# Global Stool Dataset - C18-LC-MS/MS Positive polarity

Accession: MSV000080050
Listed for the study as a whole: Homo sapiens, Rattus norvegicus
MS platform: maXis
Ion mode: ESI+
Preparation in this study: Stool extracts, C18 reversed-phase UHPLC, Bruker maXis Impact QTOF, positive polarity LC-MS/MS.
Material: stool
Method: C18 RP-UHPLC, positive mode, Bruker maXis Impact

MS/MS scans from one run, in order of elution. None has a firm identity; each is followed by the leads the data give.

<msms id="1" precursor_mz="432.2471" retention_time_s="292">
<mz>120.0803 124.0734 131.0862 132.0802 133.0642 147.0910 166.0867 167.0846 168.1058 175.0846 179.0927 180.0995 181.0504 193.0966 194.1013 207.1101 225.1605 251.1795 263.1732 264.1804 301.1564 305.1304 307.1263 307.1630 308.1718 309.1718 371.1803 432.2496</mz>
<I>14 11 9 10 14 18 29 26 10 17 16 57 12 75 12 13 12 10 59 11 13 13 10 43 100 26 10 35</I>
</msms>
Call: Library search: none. Formula: undetermined. By mass alone: 147.0910 C9H11N2+, 132.0802 C9H10N+, 120.0803 C8H10N+.

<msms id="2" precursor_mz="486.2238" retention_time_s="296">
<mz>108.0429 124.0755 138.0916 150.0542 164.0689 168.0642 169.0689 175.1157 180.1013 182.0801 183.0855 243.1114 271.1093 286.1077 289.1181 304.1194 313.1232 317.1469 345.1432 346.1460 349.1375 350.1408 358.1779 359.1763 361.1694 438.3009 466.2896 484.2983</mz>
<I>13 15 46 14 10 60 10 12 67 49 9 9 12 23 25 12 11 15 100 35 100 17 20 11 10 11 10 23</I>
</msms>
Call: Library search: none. Formula: undetermined. By mass alone: 138.0916 C8H12NO+, 124.0755 C7H10NO+.

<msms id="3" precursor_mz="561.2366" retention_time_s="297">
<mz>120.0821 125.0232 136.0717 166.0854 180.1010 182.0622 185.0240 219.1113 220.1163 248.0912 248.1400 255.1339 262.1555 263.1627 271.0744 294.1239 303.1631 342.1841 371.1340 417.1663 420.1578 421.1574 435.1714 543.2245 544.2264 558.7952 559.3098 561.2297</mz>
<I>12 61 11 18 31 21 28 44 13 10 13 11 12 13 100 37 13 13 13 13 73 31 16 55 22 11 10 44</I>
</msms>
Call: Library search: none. Ranked ion formulas (unconfirmed): C27H37N4O7S+ (score 0.20, explains 96%). Precursor loses H2O to 543.2245. By mass alone: 125.0232 C6H5O3+.

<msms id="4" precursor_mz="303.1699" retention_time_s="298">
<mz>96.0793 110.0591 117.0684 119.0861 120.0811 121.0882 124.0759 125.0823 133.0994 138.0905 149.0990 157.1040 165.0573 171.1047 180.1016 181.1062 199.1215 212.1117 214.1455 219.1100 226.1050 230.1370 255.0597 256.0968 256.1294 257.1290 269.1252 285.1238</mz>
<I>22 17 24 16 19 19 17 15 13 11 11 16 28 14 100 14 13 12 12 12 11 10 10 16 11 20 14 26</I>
<label>"" "C6H8NO+" "C9H9+" "C9H11+" "C8H10N+" "C8H11N+•" "C7H10NO+" "" "" "C8H12NO+" "" "" "C12H7N+•" "" "C10H14NO2+" "" "C13H15N2+" "" "C14H18N2+•" "" "" "" "" "" "" "C15H17N2O2+ (loss of C2H6O)" "" ""</label>
</msms>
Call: Likely formula C17H22N2O3 ([M+H]+, ion C17H23N2O3+). This scan alone may not settle the call. (p = 0.75)

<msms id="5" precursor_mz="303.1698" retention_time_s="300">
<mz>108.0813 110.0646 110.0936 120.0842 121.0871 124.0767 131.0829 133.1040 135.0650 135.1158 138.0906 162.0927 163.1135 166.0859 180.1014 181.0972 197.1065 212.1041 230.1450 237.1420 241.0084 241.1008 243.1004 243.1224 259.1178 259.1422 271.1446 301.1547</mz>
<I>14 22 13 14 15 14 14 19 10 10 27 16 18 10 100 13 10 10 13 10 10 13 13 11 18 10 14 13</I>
<label>"C7H10N+" "" "" "" "C8H11N+•" "" "" "" "" "C10H15+" "C8H12NO+" "" "" "C9H12NO2+" "C10H14NO2+" "C9H13N2O2+" "C13H13N2+" "" "" "" "" "" "C15H15O3+ (loss of C2H8N2)" "" "C15H17NO3+•" "C15H19N2O2+ (loss of C2H4O)" "C16H19N2O2+ (loss of CH4O)" ""</label>
</msms>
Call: Tentative composition C17H23N2O3+. (p = 0.54)

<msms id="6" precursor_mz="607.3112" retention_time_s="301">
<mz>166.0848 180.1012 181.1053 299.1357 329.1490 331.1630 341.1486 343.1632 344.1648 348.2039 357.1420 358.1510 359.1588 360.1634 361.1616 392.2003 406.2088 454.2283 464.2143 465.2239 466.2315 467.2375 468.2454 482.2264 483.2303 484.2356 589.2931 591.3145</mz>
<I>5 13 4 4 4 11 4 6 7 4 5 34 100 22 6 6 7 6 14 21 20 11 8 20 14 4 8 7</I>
<label>"C9H12NO2+" "C10H14NO2+" "" "" "" "C18H23N2O4+" "C19H21N2O4+" "C19H23N2O4+" "C23H22NO2+" "C22H26N3O+" "C19H21N2O5+" "C19H22N2O5+•" "C19H23N2O5+" "" "" "" "" "" "C26H30N3O5+" "C28H33O6+" "C26H32N3O5+" "C26H33N3O5+•" "C26H34N3O5+" "C26H32N3O6+" "" "" "" ""</label>
</msms>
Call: Likely formula C33H42N4O7 ([M+H]+, ion C33H43N4O7+). (p = 0.90)

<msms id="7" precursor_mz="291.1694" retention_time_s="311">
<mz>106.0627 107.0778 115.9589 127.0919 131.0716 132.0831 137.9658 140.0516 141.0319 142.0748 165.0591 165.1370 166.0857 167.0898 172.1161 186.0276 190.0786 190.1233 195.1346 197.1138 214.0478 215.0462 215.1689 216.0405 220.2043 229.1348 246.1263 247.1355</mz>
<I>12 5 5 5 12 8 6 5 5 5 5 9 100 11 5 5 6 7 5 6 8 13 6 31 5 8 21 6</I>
<label>"" "" "" "" "C9H9N+•" "" "" "" "" "" "" "C10H17N2+" "C9H12NO2+" "" "" "" "" "" "" "" "" "" "" "" "" "" "" ""</label>
</msms>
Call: Likely formula C16H22N2O3 ([M+H]+, ion C16H23N2O3+). (p = 0.72)

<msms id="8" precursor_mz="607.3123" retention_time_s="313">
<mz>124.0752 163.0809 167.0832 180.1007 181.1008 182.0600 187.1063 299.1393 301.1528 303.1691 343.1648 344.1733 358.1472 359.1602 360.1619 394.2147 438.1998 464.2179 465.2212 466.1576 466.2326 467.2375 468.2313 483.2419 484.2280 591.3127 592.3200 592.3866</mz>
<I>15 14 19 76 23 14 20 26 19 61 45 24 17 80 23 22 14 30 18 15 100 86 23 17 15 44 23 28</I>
<label>"C7H10NO+" "C4H11N4O3+" "" "C10H14NO2+" "C14H13+" "C12H8NO+" "C8H15N2O3+" "C17H19N2O3+" "C17H21N2O3+" "C17H23N2O3+" "C19H23N2O4+" "C22H22N3O+" "C14H22N4O7+•" "C19H23N2O5+" "" "C28H28NO+" "C24H28N3O5+" "" "C26H31N3O5+•" "C24H24N3O7+" "C26H32N3O5+" "C26H33N3O5+•" "" "" "C27H34NO7+" "" "" ""</label>
</msms>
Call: Tentative composition C33H43N4O7+. (p = 0.54)

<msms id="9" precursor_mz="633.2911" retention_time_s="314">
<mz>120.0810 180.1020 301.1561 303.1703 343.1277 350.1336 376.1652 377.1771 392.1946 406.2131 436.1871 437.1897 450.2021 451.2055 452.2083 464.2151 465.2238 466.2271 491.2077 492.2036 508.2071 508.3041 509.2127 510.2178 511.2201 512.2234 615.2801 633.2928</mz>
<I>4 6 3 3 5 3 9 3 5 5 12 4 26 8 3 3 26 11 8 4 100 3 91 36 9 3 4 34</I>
<label>"" "C10H14NO2+" "" "" "C18H19N2O5+" "" "C22H22N3O3+" "" "C23H26N3O3+" "" "" "" "" "" "" "" "" "" "" "" "" "" "C29H33O8+" "" "" "" "" "precursor"</label>
</msms>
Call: Tentative composition C34H41N4O8+. (p = 0.59)

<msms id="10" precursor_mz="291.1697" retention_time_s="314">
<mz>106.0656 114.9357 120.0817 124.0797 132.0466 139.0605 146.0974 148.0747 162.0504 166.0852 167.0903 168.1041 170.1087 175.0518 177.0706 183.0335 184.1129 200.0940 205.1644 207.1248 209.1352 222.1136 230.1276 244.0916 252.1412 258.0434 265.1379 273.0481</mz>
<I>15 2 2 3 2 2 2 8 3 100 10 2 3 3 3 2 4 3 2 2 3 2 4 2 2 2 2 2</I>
<label>"C7H8N+" "" "" "" "" "" "" "C9H10NO+" "" "C9H12NO2+" "" "" "" "" "" "" "" "" "" "" "" "" "" "" "" "" "" ""</label>
</msms>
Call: Tentative composition C16H23N2O3+. (p = 0.64).
Chance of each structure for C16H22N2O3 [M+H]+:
3-[N-(cyclohexylcarbamoyl)anilino]propanoic acid, O=C(O)CCN(C(=O)NC1CCCCC1)c1ccccc1 0.07
3-[N-(cyclopentylmethylcarbamoyl)anilino]propanoic acid, O=C(O)CCN(C(=O)NCC1CCCC1)c1ccccc1 0.04
other 0.89

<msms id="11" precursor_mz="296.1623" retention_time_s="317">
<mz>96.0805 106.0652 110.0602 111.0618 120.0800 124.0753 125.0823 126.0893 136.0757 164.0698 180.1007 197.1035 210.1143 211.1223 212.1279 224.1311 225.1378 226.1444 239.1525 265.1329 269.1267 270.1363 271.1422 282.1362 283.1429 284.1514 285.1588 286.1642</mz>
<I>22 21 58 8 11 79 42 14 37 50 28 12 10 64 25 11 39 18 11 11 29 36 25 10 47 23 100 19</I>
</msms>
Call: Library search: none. Formula: undetermined. By mass alone: 136.0757 C8H10NO+, 120.0800 C8H10N+, 110.0602 C6H8NO+, 106.0652 C7H8N+, 96.0805 C6H10N+. Often a marker: 136.0757 (tyrosine immonium); isomers are possible.

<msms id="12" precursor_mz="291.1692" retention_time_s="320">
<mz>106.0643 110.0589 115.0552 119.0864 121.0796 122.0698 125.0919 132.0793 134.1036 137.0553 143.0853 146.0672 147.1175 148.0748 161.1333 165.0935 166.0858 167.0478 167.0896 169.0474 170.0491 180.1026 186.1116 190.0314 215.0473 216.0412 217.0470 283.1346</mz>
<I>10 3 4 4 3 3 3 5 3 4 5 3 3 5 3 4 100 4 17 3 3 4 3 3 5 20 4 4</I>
<label>"C7H8N+" "" "" "" "" "" "" "C9H10N+" "" "" "C11H11+" "" "" "C9H10NO+" "" "" "C9H12NO2+" "" "" "" "" "" "" "" "" "" "" ""</label>
</msms>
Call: Likely formula C16H22N2O3 ([M+H]+, ion C16H23N2O3+). (p = 0.79)

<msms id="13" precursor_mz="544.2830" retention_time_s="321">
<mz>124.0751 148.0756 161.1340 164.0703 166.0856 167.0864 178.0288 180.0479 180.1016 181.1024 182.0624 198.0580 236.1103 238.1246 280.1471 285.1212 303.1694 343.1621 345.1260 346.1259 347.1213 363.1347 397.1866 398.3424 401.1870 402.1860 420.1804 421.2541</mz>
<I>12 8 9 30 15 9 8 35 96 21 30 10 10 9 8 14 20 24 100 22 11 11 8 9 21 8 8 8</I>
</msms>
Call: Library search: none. Formula: undetermined.

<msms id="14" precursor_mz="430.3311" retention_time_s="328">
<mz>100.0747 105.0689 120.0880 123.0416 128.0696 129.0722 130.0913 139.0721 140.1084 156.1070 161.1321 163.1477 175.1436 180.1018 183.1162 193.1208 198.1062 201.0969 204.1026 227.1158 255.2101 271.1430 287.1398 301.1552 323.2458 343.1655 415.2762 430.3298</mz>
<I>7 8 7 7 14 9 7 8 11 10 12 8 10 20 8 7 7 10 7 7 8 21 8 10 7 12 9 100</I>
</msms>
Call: Tentative composition C27H44NO3+.

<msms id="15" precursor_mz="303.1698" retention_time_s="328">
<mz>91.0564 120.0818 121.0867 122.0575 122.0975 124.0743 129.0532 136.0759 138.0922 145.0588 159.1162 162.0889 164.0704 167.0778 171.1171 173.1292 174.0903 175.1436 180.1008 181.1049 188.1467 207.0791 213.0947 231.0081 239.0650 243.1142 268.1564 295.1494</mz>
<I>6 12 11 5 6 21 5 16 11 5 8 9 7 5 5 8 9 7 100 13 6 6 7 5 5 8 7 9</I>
<label>"" "" "" "" "" "C7H10NO+" "C6H9O3+" "C8H10NO+" "" "" "C12H15+" "" "C9H10NO2+" "" "C13H15+" "" "C11H12NO+" "" "C10H14NO2+" "" "" "C15H11O+ (loss of C2H12N2O2)" "" "" "" "" "" ""</label>
</msms>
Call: Tentative composition C17H23N2O3+. (p = 0.54)

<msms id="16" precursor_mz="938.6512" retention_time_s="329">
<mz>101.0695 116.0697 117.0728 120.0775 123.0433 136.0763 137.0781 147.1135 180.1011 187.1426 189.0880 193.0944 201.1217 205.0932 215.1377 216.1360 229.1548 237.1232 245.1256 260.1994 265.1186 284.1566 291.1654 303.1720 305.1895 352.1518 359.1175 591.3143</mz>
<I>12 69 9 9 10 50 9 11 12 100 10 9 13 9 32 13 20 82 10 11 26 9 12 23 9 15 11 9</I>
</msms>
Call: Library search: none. Formula: undetermined. By mass alone: 116.0697 C5H10NO2+.

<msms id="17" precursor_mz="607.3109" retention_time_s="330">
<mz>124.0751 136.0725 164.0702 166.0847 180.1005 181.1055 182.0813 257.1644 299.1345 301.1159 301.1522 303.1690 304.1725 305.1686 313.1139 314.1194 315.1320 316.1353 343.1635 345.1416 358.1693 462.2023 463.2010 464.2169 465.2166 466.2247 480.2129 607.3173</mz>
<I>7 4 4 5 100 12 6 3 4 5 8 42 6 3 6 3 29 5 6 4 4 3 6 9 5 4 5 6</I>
<label>"C7H10NO+" "" "C9H10NO2+" "C9H12NO2+" "C10H14NO2+" "" "C9H12NO3+" "" "" "C16H17N2O4+" "C17H21N2O3+" "C17H23N2O3+" "" "" "C12H17N4O6+" "" "C17H19N2O4+" "" "C19H23N2O4+" "" "" "" "C30H27N2O3+" "C26H30N3O5+" "C30H29N2O3+" "" "" ""</label>
</msms>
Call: Likely formula C33H42N4O7 ([M+H]+, ion C33H43N4O7+). (p = 0.71)

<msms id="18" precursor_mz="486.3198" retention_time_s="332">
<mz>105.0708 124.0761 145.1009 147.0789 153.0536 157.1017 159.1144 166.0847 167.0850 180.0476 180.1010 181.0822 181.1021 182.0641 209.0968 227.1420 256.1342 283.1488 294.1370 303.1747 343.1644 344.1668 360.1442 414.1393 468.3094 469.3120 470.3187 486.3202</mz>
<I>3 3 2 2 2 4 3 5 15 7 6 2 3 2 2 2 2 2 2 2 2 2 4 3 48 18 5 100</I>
<label>"" "C7H10NO+" "C11H13+" "C10H11O+" "C8H9O3+" "" "" "C9H12NO2+" "C13H11+" "" "C10H14NO2+" "" "" "" "" "C16H19O+" "" "" "" "" "" "" "" "" "C29H42NO4+ (loss of H2O)" "" "" "precursor"</label>
</msms>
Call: Tentative composition C29H44NO5+. (p = 0.80)

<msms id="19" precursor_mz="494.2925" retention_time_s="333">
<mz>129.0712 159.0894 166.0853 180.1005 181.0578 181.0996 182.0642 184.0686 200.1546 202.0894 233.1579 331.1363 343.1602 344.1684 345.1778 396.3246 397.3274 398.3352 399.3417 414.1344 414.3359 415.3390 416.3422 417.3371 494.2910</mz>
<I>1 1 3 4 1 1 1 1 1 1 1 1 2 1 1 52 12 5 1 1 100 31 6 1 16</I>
<label>"" "" "" "C10H14NO2+" "" "" "" "" "" "" "" "" "" "" "" "C27H42NO+ (loss of H2O4S)" "" "" "" "" "C27H44NO2+ (loss of SO3)" "" "" "" "precursor"</label>
</msms>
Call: Likely formula C27H43NO5S ([M+H]+, ion C27H44NO5S+). (p = 0.81)
